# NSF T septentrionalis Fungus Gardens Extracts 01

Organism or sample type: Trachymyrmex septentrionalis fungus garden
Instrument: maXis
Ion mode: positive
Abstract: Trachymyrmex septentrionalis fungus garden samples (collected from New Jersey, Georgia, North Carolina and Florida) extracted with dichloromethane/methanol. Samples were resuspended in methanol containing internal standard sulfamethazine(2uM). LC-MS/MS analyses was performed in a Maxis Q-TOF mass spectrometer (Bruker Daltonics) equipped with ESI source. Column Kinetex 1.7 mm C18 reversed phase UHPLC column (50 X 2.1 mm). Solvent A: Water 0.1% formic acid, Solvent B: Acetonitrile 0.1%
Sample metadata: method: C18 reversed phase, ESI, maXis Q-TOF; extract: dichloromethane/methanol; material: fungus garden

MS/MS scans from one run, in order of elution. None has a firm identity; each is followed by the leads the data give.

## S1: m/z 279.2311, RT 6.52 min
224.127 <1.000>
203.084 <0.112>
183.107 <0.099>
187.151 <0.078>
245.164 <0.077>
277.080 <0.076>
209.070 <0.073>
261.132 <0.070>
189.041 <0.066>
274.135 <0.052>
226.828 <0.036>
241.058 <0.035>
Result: Best ion formula, uncertain: C18H31O2+. This scan alone may not settle the call. Some main peaks are unassigned, so the spectrum may be mixed.

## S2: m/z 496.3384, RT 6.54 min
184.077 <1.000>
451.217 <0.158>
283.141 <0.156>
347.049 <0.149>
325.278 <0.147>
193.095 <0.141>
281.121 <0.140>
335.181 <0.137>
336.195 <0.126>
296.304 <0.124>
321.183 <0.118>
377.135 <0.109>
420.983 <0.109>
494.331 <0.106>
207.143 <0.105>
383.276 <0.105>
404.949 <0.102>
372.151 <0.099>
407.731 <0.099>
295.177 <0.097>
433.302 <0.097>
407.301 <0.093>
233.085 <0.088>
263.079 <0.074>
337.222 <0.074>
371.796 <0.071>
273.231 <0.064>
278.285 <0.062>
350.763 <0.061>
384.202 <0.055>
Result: Best ion formula, uncertain: C24H51NO7P+.

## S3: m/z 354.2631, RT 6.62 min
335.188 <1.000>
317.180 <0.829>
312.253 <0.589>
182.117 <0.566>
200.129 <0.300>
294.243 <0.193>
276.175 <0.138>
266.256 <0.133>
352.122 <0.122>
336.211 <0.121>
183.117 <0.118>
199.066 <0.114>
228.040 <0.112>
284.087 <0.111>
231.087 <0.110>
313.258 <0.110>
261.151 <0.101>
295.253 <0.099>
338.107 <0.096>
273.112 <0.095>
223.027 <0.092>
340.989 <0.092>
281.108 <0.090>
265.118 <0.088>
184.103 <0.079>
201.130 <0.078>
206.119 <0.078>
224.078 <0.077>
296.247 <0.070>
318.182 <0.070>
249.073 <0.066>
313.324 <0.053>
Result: Composition C20H36NO4+; not identified further. Some main peaks are unassigned, so the spectrum may be mixed.

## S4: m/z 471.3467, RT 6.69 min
471.346 <1.000> [precursor]
425.341 <0.200> [C29H45O2+ (loss of CH2O2)]
235.169 <0.111> [C15H23O2+]
217.159 <0.071> [C15H21O+]
189.165 <0.063>
317.211 <0.056> [C20H29O3+]
407.328 <0.054>
426.344 <0.048>
271.204 <0.039>
236.175 <0.027>
453.336 <0.024> [C30H45O3+ (loss of H2O)]
187.148 <0.019> [C14H19+]
408.333 <0.019>
175.149 <0.018>
227.179 <0.017> [C17H23+]
207.175 <0.017>
427.343 <0.016>
435.328 <0.015>
389.319 <0.015> [C29H41+ (loss of CH6O4)]
245.190 <0.014> [C17H25O+]
273.182 <0.013>
201.166 <0.012>
303.193 <0.012>
267.210 <0.011> [C20H27+]
272.211 <0.010>
229.161 <0.010>
199.148 <0.009> [C15H19+]
218.164 <0.009>
221.152 <0.009> [C14H21O2+]
203.178 <0.009> [C15H23+]
231.176 <0.008>
253.196 <0.008>
175.114 <0.008>
318.207 <0.008>
243.208 <0.008>
254.195 <0.007>
Result: Tentatively enoxolone, CC1(C(=O)O)CCC2(C)CCC3(C)C(=CC(=O)C4C5(C)CCC(O)C(C)(C)C5CCC43C)C2C1 (C30H46O4, [M+H]+). Confidence 0.59.
Ranked candidates for C30H46O4 [M+H]+: enoxolone, CC1(C(=O)O)CCC2(C)CCC3(C)C(=CC(=O)C4C5(C)CCC(O)C(C)(C)C5CCC43C)C2C1 59%; Obtusilin, CC1CCC2(C(=O)O)CCC3(C)C(=CC(=O)C4C5(C)CCC(O)C(C)(C)C5CCC43C)C2C1C 7%; CC1(C)CCC2(C(=O)O)CCC3(C)C(=CC(=O)C4C5(C)CCC(O)C(C)(C)C5CCC43C)C2C1 5%; none of these 29%

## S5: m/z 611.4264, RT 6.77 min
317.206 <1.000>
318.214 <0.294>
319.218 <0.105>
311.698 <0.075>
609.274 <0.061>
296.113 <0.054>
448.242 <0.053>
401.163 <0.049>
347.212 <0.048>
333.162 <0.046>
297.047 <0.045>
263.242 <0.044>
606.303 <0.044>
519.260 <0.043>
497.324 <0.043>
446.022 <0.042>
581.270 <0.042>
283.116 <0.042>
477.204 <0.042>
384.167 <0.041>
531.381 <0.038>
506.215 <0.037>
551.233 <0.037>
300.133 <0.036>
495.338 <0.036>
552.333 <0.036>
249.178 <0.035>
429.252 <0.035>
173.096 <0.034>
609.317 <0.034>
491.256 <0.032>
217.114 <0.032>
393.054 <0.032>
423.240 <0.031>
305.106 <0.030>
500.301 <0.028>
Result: Best ion formula, uncertain: C36H60NaO6+. This scan alone may not settle the call.

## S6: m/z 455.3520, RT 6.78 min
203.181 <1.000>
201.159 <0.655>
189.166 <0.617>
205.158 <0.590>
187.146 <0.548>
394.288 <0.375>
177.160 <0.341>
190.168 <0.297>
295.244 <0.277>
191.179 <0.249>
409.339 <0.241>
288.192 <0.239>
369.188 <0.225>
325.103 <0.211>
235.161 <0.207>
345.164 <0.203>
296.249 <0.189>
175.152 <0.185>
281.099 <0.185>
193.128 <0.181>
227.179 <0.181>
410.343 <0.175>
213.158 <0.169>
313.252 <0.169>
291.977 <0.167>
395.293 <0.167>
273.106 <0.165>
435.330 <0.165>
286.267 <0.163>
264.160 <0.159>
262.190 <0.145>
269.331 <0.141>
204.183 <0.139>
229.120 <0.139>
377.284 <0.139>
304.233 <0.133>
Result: Composition C30H47O3+; not identified further. Some main peaks are unassigned, so the spectrum may be mixed.

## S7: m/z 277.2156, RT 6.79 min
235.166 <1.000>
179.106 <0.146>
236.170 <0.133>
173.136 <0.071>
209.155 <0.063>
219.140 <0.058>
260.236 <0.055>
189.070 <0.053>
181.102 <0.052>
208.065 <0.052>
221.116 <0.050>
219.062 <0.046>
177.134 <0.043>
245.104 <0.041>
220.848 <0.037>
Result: Best ion formula, uncertain: C18H29O2+. This scan alone may not settle the call. Some main peaks are unassigned, so the spectrum may be mixed.

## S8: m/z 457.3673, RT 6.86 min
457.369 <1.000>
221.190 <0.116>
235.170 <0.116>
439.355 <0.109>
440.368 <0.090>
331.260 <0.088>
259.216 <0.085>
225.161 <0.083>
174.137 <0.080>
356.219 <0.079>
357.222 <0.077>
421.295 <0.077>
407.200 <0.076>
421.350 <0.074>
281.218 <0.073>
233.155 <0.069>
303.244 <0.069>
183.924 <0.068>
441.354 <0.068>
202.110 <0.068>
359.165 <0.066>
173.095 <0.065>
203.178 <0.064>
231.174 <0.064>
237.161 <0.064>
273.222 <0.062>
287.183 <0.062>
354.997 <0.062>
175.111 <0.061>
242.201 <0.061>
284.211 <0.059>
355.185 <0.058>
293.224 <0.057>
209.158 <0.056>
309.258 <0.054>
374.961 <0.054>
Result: Composition C30H49O3+; not identified further.

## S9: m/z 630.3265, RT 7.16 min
319.224 <1.000>
195.102 <0.729> [C11H15O3+]
371.209 <0.535> [C22H29NO4+•]
353.199 <0.318> [C22H27NO3+•]
193.086 <0.258> [C11H13O3+]
335.190 <0.211>
221.116 <0.201> [C13H17O3+]
196.105 <0.171>
372.211 <0.122>
354.205 <0.100>
320.230 <0.090>
337.103 <0.078>
194.088 <0.072>
355.227 <0.046> [C23H31O3+]
207.103 <0.044>
337.235 <0.034>
224.101 <0.030>
253.133 <0.030>
223.101 <0.029>
209.125 <0.028>
333.161 <0.028>
192.082 <0.028>
167.069 <0.028>
243.207 <0.028>
248.147 <0.027>
410.167 <0.027>
627.343 <0.026>
373.219 <0.026>
208.108 <0.024>
211.144 <0.023>
371.320 <0.023>
548.347 <0.023>
333.239 <0.021>
180.072 <0.021>
354.136 <0.020>
Result: Best ion formula, uncertain: C34H48NO10+. This scan alone may not settle the call. Confidence 0.84.

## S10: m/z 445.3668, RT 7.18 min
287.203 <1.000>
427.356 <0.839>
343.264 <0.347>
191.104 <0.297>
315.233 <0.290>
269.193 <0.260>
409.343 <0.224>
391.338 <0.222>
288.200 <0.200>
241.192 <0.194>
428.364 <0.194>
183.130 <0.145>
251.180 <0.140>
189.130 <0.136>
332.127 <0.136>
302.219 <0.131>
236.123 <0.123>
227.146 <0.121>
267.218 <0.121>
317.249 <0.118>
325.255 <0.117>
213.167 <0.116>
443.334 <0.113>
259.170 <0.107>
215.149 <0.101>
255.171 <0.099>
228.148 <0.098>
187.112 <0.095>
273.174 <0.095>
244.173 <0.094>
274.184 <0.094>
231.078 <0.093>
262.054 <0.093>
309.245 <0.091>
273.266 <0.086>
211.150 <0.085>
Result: Best ion formula, uncertain: C29H49O3+.

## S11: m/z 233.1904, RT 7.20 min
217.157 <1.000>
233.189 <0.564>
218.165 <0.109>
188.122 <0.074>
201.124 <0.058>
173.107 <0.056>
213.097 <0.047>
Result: Composition C16H25O+; not identified further. This scan alone may not settle the call.

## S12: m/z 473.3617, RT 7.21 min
427.358 <1.000> [C29H47O2+ (loss of CH2O2)]
428.363 <0.287>
205.158 <0.260> [C14H21O+]
201.170 <0.200>
269.223 <0.148>
285.222 <0.147> [C20H29O+]
212.147 <0.122>
238.173 <0.117>
257.241 <0.114>
202.168 <0.109>
387.255 <0.104>
393.208 <0.097>
353.283 <0.096> [C25H37O+]
357.280 <0.093> [C24H37O2+]
205.118 <0.091>
395.340 <0.084>
207.180 <0.083>
263.176 <0.082>
343.271 <0.082>
287.167 <0.081>
355.300 <0.080> [C25H39O+]
427.316 <0.079>
371.204 <0.076>
305.104 <0.073>
203.171 <0.072>
383.248 <0.072>
227.151 <0.071>
389.339 <0.070>
267.206 <0.069>
275.202 <0.068>
316.230 <0.068>
367.143 <0.067>
455.354 <0.066>
220.103 <0.065>
337.234 <0.065>
221.165 <0.064>
Result: Likely formula C30H48O4 ([M+H]+, ion C30H49O4+). Confidence 0.84.

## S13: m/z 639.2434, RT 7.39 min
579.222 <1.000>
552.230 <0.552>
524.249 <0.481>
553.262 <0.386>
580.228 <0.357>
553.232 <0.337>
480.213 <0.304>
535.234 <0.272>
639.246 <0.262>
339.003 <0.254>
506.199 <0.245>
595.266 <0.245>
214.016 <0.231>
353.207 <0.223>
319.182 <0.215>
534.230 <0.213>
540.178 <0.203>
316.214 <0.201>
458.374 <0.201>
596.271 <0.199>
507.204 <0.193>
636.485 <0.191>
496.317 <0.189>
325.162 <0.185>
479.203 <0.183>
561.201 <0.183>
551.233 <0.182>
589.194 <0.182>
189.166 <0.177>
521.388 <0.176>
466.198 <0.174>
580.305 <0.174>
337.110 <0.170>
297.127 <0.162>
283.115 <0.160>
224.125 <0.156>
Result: Composition C35H35N4O8+; not identified further. This scan alone may not settle the call.

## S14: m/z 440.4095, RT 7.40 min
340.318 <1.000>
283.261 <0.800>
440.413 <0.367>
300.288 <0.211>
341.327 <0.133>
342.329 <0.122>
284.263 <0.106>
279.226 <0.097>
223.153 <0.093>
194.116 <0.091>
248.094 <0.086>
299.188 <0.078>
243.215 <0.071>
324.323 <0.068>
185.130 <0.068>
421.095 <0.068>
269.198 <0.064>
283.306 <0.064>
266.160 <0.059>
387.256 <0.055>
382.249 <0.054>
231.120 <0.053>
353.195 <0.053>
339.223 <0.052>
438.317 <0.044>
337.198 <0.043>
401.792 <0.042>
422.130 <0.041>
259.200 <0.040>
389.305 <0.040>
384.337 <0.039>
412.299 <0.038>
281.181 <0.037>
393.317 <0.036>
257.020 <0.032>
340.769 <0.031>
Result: Best ion formula, uncertain: C27H54NO3+. This scan alone may not settle the call.

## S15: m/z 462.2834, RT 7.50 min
462.281 <1.000> [precursor]
402.263 <0.418>
208.134 <0.417>
290.137 <0.325> [C14H21NNaO4+]
343.226 <0.234> [C22H31O3+]
226.143 <0.232> [C12H20NO3+]
289.119 <0.188>
379.216 <0.181>
265.155 <0.177>
213.164 <0.172> [C16H21+]
403.246 <0.171>
251.169 <0.158>
229.107 <0.155> [C11H17O5+]
321.231 <0.153> [C19H31NO3+•]
445.251 <0.146>
307.256 <0.142>
181.121 <0.135> [C9H18NaO2+]
443.375 <0.132>
188.115 <0.128>
275.199 <0.128>
273.106 <0.120>
344.216 <0.118>
411.267 <0.112>
241.106 <0.105> [C12H17O5+]
270.188 <0.105>
374.229 <0.105> [C20H33NNaO4+ (loss of C4H8O2)]
195.065 <0.100> [C10H11O4+]
297.191 <0.097>
350.156 <0.091> [C16H25NNaO6+]
227.149 <0.086>
239.105 <0.086>
Result: Best ion formula, uncertain: C24H41NNaO6+. This scan alone may not settle the call. Confidence 0.61.

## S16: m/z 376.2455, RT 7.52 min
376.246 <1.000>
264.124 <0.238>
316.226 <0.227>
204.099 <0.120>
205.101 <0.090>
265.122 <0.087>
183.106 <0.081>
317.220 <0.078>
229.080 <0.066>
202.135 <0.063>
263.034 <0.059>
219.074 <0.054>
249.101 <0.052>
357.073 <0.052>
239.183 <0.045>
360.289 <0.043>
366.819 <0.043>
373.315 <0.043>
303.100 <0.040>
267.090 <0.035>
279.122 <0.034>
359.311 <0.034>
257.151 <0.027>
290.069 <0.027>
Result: Best ion formula, uncertain: C20H35NNaO4+. This scan alone may not settle the call.
